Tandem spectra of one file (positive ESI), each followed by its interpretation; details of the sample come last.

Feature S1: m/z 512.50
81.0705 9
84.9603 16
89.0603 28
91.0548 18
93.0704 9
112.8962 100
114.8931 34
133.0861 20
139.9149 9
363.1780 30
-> Reads as inorganic or metal-containing ion. A better scan would help confirm this. RT = 225 s

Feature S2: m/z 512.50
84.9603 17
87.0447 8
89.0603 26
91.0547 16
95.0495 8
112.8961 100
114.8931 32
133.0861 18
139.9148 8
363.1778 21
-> Reads as inorganic or metal-containing ion. A better scan would help confirm this. RT = 225 s

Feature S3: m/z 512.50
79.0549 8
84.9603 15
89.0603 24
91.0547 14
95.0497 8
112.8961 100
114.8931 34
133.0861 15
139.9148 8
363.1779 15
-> Reads as inorganic or metal-containing ion. A better scan would help confirm this. RT = 226 s

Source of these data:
Species named by the depositors: Water
Run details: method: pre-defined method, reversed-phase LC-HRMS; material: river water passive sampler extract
